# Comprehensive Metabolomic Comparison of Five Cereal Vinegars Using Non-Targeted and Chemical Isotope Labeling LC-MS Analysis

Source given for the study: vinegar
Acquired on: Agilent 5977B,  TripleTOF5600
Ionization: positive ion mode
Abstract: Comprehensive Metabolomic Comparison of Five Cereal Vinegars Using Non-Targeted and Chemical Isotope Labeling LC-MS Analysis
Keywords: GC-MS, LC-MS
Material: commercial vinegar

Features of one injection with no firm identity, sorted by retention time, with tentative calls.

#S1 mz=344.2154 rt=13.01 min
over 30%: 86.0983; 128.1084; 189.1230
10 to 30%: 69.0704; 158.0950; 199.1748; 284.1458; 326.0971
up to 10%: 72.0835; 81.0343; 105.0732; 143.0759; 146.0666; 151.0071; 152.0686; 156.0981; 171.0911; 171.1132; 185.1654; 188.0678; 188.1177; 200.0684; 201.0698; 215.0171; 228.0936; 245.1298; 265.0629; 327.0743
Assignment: Low-mass fragments fit 81.0343 C5H5O+, 69.0704 C5H9+.

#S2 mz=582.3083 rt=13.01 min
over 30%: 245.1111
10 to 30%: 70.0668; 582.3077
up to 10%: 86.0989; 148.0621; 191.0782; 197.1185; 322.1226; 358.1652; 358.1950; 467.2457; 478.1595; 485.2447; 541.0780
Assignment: C27H44N5O9+; most likely C27H43N5O9 as [M+H]+. No structure assigned. (p = 0.89).
Peak assignments: 245.1111 C5H17N4O7+; 582.3077 precursor

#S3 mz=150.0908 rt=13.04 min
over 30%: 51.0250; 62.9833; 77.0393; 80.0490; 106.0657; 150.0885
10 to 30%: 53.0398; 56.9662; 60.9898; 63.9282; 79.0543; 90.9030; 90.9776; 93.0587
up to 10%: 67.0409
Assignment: Low-mass fragments fit 106.0657 C7H8N+, 80.0490 C5H6N+, 79.0543 C6H7+, 77.0393 C6H5+.

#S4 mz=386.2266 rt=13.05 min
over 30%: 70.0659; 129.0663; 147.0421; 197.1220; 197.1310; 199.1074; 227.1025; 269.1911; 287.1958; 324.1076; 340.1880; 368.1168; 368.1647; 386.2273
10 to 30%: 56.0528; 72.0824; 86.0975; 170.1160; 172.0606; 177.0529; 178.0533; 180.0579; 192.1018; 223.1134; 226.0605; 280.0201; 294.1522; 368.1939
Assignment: Losses from the precursor: C2H6O to 340.1880. Low-mass fragments fit 86.0975 C5H12N+, 70.0659 C4H8N+.

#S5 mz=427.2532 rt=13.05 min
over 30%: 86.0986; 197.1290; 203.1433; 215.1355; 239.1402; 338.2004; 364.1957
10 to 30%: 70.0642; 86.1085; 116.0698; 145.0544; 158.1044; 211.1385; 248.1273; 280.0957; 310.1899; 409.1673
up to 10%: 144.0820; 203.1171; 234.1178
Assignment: Low-mass fragments fit 144.0820 C10H10N+, 116.0698 C5H10NO2+, 70.0642 C4H8N+.

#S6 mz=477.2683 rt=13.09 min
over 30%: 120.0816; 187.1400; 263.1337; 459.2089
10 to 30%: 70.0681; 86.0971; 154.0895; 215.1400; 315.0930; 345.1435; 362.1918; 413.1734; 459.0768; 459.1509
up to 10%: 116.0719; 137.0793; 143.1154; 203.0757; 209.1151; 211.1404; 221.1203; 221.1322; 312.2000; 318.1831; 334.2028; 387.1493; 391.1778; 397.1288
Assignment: Best ion formula, uncertain: C24H37N4O6+.

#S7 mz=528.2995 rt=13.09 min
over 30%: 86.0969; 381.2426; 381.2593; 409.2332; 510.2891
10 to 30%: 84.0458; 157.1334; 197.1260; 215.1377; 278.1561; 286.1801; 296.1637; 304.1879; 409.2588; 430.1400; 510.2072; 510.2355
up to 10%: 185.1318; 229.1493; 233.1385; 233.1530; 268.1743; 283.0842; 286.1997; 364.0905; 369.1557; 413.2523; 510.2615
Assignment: Losses from the precursor: H2O to 510.2891. Low-mass fragments fit 86.0969 C5H12N+.

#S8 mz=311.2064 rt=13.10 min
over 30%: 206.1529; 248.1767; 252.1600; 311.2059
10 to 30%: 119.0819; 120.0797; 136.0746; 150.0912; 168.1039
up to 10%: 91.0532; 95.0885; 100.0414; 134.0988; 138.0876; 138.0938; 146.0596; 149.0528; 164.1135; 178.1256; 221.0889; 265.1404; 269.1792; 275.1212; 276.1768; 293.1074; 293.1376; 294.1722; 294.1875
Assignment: Candidate ion formulas, none certain: C15H27N4O3+ 0.32.

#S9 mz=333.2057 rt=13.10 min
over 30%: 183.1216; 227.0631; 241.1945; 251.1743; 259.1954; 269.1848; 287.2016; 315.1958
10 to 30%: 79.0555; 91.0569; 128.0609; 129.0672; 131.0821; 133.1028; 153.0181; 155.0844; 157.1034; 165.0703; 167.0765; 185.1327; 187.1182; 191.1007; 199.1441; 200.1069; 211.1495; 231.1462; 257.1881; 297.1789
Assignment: C20H29O4+; most likely C20H28O4 as [M+H]+. No structure assigned. Much of the strong signal is not assigned to this ion.

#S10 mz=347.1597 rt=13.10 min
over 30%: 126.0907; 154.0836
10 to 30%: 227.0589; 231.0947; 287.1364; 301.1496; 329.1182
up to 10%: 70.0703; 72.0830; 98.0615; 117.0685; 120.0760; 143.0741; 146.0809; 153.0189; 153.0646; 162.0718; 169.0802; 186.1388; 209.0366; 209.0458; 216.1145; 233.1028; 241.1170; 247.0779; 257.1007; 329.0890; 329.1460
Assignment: The ion is C18H23N2O5+. This scan alone may not settle the call.

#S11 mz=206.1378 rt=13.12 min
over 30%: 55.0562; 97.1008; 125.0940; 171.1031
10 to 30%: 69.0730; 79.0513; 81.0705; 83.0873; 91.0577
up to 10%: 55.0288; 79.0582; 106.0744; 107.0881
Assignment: The ion is C9H20NO4+. Another ion of the same compound would help confirm this. Much of the strong signal is not assigned to this ion.

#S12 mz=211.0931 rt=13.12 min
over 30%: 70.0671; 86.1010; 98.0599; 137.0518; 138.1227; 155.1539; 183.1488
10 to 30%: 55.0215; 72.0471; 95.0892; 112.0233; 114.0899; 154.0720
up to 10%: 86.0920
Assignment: The ion is C9H16NaO4+. Another ion of the same compound would help confirm this. Much of the strong signal is not assigned to this ion.

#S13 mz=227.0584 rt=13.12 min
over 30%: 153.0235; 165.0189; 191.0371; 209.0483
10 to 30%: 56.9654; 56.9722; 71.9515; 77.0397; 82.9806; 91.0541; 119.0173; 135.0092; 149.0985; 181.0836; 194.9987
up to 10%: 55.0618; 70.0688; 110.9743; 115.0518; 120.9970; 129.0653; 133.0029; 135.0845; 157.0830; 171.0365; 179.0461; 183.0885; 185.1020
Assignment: Likely OCC(O)CSc1ncnc2[nH]cnc12 (C8H10N4O2S, [M+H]+). (p = 0.71).
Peak assignments: 77.0397 C6H5+; 119.0173 C4H7O2S+; 129.0653 C5H9N2O2+; 153.0235 C5H5N4S+ (piece *Sc1ncnc2[nH]cnc12); 181.0836 C8H11N3O2+•; 183.0885 C7H11N4O2+; 209.0483 C8H9N4OS+
Possible structures for C8H10N4O2S [M+H]+ (probability): 0.71 OCC(O)CSc1ncnc2[nH]cnc12; 0.29 something else

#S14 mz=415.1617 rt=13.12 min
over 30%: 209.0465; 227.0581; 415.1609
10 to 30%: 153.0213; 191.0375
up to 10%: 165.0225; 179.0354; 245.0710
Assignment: Reads as metal adduct ion. (p = 0.53)

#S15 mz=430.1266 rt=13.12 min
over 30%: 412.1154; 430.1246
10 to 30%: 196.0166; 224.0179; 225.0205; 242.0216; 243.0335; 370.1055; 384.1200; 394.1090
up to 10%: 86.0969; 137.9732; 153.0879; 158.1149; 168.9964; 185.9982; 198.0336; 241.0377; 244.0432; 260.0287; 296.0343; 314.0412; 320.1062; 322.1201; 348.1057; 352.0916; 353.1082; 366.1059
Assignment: Candidate ion formulas, none certain: C17H24N3O8S+ 0.69. If right, neutral C17H23N3O8S, [M+H]+. Under C17H24N3O8S+: fragment formulas: 412.1154 C17H22N3O7S+, 394.1090 C17H20N3O6S+, 384.1200 C16H22N3O6S+, 370.1055 C15H20N3O6S+, 320.1062 C15H18N3O3S+, 243.0335 C10H11O5S+, 242.0216 C8H8N3O4S+, 241.0377 C7H13O7S+, 196.0166 C7H6N3O2S+, 86.0969 C5H12N+. Losses from the precursor: 2 H2O to 394.1090, C2H4O2 to 370.1055.

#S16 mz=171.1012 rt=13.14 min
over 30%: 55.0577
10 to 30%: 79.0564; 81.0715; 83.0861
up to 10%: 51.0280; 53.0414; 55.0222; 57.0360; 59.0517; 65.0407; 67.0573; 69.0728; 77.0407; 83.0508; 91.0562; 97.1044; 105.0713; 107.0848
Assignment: The ion is C9H15O3+. Another ion of the same compound would help confirm this. Much of the strong signal is not assigned to this ion.

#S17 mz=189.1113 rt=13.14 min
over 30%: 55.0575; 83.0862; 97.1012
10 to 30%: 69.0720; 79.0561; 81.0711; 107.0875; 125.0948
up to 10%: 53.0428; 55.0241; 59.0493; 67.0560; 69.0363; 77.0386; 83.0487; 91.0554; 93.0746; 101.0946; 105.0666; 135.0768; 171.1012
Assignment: The ion is C9H17O4+. This scan alone may not settle the call. Much of the strong signal is not assigned to this ion.

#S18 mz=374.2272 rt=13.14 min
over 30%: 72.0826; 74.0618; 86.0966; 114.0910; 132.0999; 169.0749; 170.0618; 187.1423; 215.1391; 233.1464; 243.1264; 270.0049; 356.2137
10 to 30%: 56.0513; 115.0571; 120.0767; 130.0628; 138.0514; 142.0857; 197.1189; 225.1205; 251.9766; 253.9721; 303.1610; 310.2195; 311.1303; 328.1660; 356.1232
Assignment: Best ion formula, uncertain: C17H32N3O6+. This scan alone may not settle the call.

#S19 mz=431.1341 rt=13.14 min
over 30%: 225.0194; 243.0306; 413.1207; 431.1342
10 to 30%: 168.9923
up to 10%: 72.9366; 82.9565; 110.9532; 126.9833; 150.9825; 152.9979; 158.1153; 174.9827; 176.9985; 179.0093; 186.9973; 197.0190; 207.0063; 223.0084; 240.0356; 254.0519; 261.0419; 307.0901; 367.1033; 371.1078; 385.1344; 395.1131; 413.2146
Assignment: Likely iron adduct ion: FeC18H31O8+. (p = 0.52)
